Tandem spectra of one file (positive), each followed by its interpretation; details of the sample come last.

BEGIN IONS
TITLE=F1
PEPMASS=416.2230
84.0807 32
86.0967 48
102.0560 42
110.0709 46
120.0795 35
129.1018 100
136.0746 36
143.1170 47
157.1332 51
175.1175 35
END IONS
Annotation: Low-mass fragments fit 157.1332 C8H17N2O+, 129.1018 C6H13N2O+, 110.0709 C5H8N3+, 86.0967 C5H12N+, 84.0807 C5H10N+. Commonly read as 110.0709 (histidine immonium), 86.0967 (leucine or isoleucine immonium), 84.0807 (lysine or pipecolate immonium), though other structures fit. No confident formula. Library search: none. RT 208 s.

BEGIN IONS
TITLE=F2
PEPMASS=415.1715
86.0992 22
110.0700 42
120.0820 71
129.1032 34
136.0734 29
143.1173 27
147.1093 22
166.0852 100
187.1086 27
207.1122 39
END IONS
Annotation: Low-mass fragments fit 143.1173 C7H15N2O+. No confident formula. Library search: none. RT 164 s.

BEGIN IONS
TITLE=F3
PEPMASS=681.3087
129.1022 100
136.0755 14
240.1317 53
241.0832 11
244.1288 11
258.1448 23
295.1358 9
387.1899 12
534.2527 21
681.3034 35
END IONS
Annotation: Low-mass fragments fit 136.0755 C8H10NO+, 129.1022 C6H13N2O+. No confident formula. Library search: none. RT 177 s.

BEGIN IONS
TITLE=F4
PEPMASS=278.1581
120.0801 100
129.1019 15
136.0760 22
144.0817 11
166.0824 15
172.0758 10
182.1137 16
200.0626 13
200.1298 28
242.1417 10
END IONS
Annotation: Low-mass fragments fit 129.1019 C6H13N2O+, 120.0801 C8H10N+. Commonly read as 120.0801 (phenylalanine immonium), though other structures fit. No confident formula. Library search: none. RT 135 s.

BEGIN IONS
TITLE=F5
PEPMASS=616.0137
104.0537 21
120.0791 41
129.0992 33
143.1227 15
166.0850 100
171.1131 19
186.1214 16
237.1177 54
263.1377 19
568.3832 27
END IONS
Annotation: No confident formula. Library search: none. RT 263 s.

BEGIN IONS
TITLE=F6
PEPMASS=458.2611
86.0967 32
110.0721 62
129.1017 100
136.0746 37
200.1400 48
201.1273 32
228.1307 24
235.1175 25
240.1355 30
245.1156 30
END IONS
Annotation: Low-mass fragments fit 129.1017 C6H13N2O+, 86.0967 C5H12N+. Commonly read as 86.0967 (leucine or isoleucine immonium), though other structures fit. No confident formula. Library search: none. RT 219 s.

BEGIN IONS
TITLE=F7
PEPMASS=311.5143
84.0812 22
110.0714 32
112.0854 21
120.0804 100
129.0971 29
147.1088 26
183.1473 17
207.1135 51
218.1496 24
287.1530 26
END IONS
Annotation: Low-mass fragments fit 84.0812 C5H10N+. Commonly read as 84.0812 (lysine or pipecolate immonium), though other structures fit. No confident formula. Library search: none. RT 230 s.

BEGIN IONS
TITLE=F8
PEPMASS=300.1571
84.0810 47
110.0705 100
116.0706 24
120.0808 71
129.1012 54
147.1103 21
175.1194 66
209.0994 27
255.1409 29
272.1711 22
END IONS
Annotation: Low-mass fragments fit 120.0808 C8H10N+, 116.0706 C5H10NO2+, 110.0705 C5H8N3+, 84.0810 C5H10N+. Commonly read as 120.0808 (phenylalanine immonium), 110.0705 (histidine immonium), 84.0810 (lysine or pipecolate immonium), though other structures fit. No confident formula. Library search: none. RT 225 s.

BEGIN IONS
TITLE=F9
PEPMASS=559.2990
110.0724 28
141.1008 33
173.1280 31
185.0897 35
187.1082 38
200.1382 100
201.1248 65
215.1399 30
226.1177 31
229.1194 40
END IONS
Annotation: Low-mass fragments fit 173.1280 C8H17N2O2+. No confident formula. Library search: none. RT 202 s.

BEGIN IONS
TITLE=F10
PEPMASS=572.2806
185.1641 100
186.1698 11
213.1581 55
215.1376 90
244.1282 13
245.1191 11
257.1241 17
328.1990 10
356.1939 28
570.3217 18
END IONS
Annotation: No confident formula. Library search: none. RT 172 s.

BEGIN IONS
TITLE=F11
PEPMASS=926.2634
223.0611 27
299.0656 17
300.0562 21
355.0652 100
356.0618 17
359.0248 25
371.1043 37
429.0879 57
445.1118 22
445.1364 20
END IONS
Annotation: Likely siloxane background ion. (p = 0.95). RT 683 s.

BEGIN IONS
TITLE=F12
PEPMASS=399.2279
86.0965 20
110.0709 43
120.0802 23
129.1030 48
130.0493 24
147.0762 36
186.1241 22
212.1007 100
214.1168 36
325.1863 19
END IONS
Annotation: Low-mass fragments fit 147.0762 C5H11N2O3+, 130.0493 C5H8NO3+, 120.0802 C8H10N+, 110.0709 C5H8N3+, 86.0965 C5H12N+. Commonly read as 120.0802 (phenylalanine immonium), 110.0709 (histidine immonium), 86.0965 (leucine or isoleucine immonium), though other structures fit. No confident formula. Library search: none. RT 223 s.

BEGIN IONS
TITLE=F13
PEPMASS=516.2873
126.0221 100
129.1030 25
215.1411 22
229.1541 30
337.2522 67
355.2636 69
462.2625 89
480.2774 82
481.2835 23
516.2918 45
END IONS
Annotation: No confident formula. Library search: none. RT 242 s.

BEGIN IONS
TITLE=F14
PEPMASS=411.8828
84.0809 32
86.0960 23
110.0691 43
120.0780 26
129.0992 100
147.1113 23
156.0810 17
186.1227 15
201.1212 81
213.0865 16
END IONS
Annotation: Low-mass fragments fit 156.0810 C11H10N+, 86.0960 C5H12N+, 84.0809 C5H10N+. Commonly read as 86.0960 (leucine or isoleucine immonium), 84.0809 (lysine or pipecolate immonium), though other structures fit. No confident formula. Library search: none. RT 229 s.

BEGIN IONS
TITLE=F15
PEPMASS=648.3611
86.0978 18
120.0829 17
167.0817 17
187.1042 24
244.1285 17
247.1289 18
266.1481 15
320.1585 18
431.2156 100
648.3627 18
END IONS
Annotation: Low-mass fragments fit 167.0817 C8H11N2O2+. No confident formula. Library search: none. RT 233 s.

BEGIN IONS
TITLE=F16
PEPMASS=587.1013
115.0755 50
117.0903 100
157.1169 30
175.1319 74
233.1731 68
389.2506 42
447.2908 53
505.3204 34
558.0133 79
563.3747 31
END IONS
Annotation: Low-mass fragments fit 117.0903 C6H13O2+, 115.0755 C6H11O2+. No confident formula. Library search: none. RT 624 s.

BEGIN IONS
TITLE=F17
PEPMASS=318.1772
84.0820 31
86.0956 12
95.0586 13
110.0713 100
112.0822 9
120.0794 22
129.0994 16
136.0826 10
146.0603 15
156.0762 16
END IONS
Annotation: Low-mass fragments fit 156.0762 C6H10N3O2+, 110.0713 C5H8N3+, 86.0956 C5H12N+. Commonly read as 110.0713 (histidine immonium), though other structures fit. No confident formula. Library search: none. RT 215 s.

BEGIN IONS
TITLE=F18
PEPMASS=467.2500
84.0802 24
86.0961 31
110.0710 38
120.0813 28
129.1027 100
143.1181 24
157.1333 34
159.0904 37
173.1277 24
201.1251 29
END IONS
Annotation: Low-mass fragments fit 173.1277 C8H17N2O2+, 157.1333 C8H17N2O+, 143.1181 C7H15N2O+, 110.0710 C5H8N3+, 86.0961 C5H12N+, 84.0802 C5H10N+. Commonly read as 110.0710 (histidine immonium), 86.0961 (leucine or isoleucine immonium), 84.0802 (lysine or pipecolate immonium), though other structures fit. No confident formula. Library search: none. RT 227 s.

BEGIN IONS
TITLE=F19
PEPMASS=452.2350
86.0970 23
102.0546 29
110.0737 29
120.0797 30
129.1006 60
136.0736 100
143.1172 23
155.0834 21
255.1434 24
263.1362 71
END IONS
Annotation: Low-mass fragments fit 143.1172 C7H15N2O+, 102.0546 C4H8NO2+. No confident formula. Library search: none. RT 208 s.

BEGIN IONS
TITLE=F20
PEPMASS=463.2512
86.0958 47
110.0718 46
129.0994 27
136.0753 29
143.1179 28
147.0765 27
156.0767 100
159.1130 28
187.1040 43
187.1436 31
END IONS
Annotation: Low-mass fragments fit 159.1130 C7H15N2O2+, 147.0765 C5H11N2O3+, 143.1179 C7H15N2O+, 136.0753 C8H10NO+, 86.0958 C5H12N+. Commonly read as 136.0753 (tyrosine immonium), 86.0958 (leucine or isoleucine immonium), though other structures fit. No confident formula. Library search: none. RT 167 s.

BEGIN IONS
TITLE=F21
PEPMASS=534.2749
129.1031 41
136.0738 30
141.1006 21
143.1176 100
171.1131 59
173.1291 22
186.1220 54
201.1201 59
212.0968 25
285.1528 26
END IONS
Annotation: Low-mass fragments fit 143.1176 C7H15N2O+. No confident formula. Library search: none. RT 203 s.

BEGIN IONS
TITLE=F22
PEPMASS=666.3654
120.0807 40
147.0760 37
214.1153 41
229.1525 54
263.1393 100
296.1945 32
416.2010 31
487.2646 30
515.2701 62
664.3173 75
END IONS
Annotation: Low-mass fragments fit 147.0760 C5H11N2O3+, 120.0807 C8H10N+. Commonly read as 120.0807 (phenylalanine immonium), though other structures fit. No confident formula. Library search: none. RT 239 s.

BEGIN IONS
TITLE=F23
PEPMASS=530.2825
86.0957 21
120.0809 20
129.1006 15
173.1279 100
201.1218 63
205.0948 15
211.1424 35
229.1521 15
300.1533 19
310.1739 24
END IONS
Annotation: Low-mass fragments fit 173.1279 C8H17N2O2+, 120.0809 C8H10N+, 86.0957 C5H12N+. Commonly read as 120.0809 (phenylalanine immonium), 86.0957 (leucine or isoleucine immonium), though other structures fit. No confident formula. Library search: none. RT 239 s.

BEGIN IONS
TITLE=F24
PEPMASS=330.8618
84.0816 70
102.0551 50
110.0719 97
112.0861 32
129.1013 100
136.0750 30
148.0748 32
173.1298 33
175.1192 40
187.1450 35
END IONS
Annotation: Low-mass fragments fit 112.0861 C5H10N3+, 102.0551 C4H8NO2+. No confident formula. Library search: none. RT 224 s.

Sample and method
Organism: Mus musculus
MS platform: maXis
Preparation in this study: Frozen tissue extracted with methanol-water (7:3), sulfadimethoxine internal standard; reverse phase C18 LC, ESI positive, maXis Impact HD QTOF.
Run details: extract: methanol-water (7:3); treatment: gavage of Taurocholic acid; health: healthy; background: antibiotic treated (ampicillin, vancomycin, neomycin, metronidazole); material: duodenum; method: C18 reverse phase, ESI positive, maXis Impact HD
Project: Antibiotic Mice All Tissue
Accession: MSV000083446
